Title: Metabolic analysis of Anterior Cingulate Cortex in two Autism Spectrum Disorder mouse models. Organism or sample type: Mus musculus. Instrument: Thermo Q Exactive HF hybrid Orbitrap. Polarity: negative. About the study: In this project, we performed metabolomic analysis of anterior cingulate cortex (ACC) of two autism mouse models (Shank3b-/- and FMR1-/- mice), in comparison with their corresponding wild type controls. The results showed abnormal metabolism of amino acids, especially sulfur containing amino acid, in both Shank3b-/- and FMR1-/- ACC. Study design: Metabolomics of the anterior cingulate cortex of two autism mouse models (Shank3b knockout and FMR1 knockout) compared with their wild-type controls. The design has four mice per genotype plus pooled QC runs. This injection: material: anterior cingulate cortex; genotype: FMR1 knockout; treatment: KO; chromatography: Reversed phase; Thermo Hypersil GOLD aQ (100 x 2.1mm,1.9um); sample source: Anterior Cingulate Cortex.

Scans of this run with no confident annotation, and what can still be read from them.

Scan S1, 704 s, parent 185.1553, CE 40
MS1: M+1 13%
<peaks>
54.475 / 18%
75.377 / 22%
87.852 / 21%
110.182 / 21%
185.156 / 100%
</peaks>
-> Tentative composition C11H21O2-. This scan alone may not settle the call.

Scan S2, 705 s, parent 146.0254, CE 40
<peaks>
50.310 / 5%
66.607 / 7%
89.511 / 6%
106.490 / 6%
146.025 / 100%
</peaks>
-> Tentative composition C8H4NO2-. This scan alone may not settle the call.

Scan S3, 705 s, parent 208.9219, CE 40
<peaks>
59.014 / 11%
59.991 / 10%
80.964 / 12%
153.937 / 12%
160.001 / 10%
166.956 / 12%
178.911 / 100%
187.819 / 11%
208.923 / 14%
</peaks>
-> Reads as inorganic or metal-containing ion. This scan alone may not settle the call. Estimated probability 0.78. The spectrum may be mixed.
